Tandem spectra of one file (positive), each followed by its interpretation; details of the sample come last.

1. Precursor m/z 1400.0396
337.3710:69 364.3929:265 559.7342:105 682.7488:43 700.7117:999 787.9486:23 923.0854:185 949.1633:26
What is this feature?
Ion formula C78H149N2O14P2+; adduct and structure open. This ion alone may not settle the call. Much of the strong signal is not assigned to this ion. RT 3395 s.

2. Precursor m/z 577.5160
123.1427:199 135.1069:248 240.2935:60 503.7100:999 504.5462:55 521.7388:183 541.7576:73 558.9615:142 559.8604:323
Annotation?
Ion formula C37H69O4+; adduct and structure open. A better scan would help confirm this. RT 3396 s.

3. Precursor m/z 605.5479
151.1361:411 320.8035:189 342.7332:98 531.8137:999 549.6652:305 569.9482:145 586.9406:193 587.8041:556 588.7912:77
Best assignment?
Ion formula C39H73O4+; adduct and structure open. A better scan would help confirm this. RT 3407 s.

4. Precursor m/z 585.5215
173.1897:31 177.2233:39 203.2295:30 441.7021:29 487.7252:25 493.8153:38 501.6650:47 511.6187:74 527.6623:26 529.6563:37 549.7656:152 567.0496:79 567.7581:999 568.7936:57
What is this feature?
Best ion formula, uncertain: C39H69O3+. This ion alone may not settle the call. Much of the strong signal is not assigned to this ion. RT 3412 s.

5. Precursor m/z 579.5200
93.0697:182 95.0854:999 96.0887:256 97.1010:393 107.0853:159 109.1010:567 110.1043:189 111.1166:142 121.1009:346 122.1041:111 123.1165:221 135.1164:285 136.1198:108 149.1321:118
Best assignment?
Fragments with one fitting formula: 149.1321 C11H17+, 135.1164 C10H15+, 123.1165 C9H15+, 121.1009 C9H13+, 111.1166 C8H15+, 109.1010 C8H13+, 107.0853 C8H11+, 97.1010 C7H13+, 95.0854 C7H11+, 93.0697 C7H9+. No confident formula. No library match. RT 3413 s.

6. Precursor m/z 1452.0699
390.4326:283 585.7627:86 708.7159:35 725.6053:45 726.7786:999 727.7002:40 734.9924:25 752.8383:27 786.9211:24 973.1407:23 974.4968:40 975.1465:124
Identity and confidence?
Best ion formula, uncertain: C82H153N2O14P2+. This ion alone may not settle the call. Much of the strong signal is not assigned to this ion. RT 3413 s.

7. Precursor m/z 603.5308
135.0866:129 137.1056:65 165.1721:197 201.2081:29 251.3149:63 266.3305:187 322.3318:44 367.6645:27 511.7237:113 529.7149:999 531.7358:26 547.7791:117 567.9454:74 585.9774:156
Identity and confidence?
Ion formula C39H71O4+; adduct and structure open. A better scan would help confirm this. RT 3415 s.

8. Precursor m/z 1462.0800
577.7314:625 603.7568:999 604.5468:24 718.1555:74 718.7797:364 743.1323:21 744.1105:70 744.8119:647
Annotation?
Best ion formula, uncertain: C78H156N2NaO16P2+. This ion alone may not settle the call. Much of the strong signal is not assigned to this ion. RT 3417 s.

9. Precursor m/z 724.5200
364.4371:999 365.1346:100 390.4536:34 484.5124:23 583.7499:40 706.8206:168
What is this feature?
Best ion formula, uncertain: C41H75NO7P+. A better scan would help confirm this. Much of the strong signal is not assigned to this ion. RT 3418 s.

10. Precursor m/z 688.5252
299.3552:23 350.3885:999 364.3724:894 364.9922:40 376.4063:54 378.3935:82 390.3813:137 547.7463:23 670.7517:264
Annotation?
Ion formula C38H75NO7P+; adduct and structure open. A better scan would help confirm this. RT 3424 s.

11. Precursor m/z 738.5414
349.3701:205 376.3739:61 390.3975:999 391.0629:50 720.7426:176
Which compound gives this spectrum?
Ion formula C42H77NO7P+; adduct and structure open. A better scan would help confirm this. Much of the strong signal is not assigned to this ion. RT 3427 s.

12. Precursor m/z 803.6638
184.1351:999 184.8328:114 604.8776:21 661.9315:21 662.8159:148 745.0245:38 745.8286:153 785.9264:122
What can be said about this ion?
Best ion formula, uncertain: C45H92N2O7P+. A better scan would help confirm this. Much of the strong signal is not assigned to this ion. RT 3432 s.

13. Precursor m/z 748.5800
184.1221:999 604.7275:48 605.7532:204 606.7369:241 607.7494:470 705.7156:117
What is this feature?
Best ion formula, uncertain: C41H83NO8P+. A better scan would help confirm this. Much of the strong signal is not assigned to this ion. RT 3439 s.

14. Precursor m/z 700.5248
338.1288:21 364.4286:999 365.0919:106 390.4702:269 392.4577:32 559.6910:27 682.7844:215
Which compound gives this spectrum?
Best ion formula, uncertain: C39H75NO7P+. Much of the strong signal is not assigned to this ion. RT 3441 s.

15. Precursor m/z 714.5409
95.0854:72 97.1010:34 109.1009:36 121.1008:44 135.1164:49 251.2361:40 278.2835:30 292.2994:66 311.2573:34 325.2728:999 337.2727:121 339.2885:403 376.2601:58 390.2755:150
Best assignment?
Likely formula C40H76NO7P ([M+H]+, ion C40H77NO7P+). Likely class: Glycerophospholipids. Confidence 0.99. RT 3445 s.
Assigned peaks: m/z 95.0854 C7H11+; m/z 121.1008 C9H13+; m/z 135.1164 C10H15+; m/z 292.2994 C20H38N+; m/z 325.2728 C20H37O3+; m/z 337.2727 C21H37O3+; m/z 339.2885 C21H39O3+; m/z 390.2755 C20H41NO4P+

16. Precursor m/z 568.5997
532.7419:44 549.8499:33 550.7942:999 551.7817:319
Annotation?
Ion formula C37H78NO2+; adduct and structure open. A better scan would help confirm this. RT 3459 s.

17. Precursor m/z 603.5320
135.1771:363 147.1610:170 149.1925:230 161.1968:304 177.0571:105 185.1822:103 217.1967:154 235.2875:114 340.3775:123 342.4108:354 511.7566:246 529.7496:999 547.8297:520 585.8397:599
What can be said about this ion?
Best ion formula, uncertain: C39H71O4+. RT 3475 s.

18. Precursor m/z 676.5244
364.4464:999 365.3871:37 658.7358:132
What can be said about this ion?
Best ion formula, uncertain: C37H75NO7P+. A better scan would help confirm this. Much of the strong signal is not assigned to this ion. RT 3479 s.

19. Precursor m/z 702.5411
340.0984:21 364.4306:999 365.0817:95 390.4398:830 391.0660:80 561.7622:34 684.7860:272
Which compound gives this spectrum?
Best ion formula, uncertain: C39H77NO7P+. Much of the strong signal is not assigned to this ion. RT 3489 s.

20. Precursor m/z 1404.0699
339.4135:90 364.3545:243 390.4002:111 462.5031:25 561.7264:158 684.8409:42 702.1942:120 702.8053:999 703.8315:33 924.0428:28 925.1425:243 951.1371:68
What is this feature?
Best ion formula, uncertain: C78H153N2O14P2+. This ion alone may not settle the call. Much of the strong signal is not assigned to this ion. RT 3495 s.

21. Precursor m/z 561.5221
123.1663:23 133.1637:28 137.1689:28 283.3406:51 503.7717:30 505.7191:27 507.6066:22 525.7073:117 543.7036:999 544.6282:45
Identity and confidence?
Best ion formula, uncertain: C37H69O3+. A better scan would help confirm this. Much of the strong signal is not assigned to this ion. RT 3495 s.

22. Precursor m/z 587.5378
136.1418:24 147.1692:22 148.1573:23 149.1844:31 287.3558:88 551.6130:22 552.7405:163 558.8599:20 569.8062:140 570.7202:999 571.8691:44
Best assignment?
Best ion formula, uncertain: C39H71O3+. A better scan would help confirm this. Much of the strong signal is not assigned to this ion. RT 3517 s.

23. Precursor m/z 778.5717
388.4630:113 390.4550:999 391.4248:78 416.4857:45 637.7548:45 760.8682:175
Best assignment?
Best ion formula, uncertain: C45H81NO7P+. Much of the strong signal is not assigned to this ion. RT 3527 s.

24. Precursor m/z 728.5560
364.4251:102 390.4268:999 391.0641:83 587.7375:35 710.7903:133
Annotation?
Best ion formula, uncertain: C41H79NO7P+. Much of the strong signal is not assigned to this ion. RT 3532 s.

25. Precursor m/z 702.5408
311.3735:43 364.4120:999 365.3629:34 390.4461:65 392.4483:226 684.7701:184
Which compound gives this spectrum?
Best ion formula, uncertain: C39H77NO7P+. A better scan would help confirm this. Much of the strong signal is not assigned to this ion. RT 3550 s.

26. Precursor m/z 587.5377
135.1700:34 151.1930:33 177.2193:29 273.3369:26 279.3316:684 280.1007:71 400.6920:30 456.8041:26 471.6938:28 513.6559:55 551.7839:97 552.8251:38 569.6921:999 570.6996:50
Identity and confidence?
Best ion formula, uncertain: C39H71O3+. A better scan would help confirm this. Much of the strong signal is not assigned to this ion. RT 3550 s.

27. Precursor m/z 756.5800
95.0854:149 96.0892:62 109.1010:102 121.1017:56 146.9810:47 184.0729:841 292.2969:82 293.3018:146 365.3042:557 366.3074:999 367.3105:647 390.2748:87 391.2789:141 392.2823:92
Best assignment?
Fragments with one fitting formula: 121.1017 C9H13+, 109.1010 C8H13+, 95.0854 C7H11+. No confident formula. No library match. RT 3551 s.

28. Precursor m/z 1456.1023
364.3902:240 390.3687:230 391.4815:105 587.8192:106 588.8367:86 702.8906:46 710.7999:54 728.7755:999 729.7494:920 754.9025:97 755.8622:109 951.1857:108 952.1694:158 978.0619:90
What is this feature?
Best ion formula, uncertain: C82H157N2O14P2+. This ion alone may not settle the call. Much of the strong signal is not assigned to this ion. RT 3555 s.

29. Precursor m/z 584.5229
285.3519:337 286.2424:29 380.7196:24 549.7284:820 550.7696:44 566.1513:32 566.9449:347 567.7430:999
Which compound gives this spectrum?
Best ion formula, uncertain: C35H70NO5+. Much of the strong signal is not assigned to this ion. RT 3556 s.

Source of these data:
Sample origin: Homo sapiens
MS platform: LTQ Orbitrap Velos
Treatment: icMERS-CoV infection
Material: primary human airway epithelial cells
Time: 36 h
Method: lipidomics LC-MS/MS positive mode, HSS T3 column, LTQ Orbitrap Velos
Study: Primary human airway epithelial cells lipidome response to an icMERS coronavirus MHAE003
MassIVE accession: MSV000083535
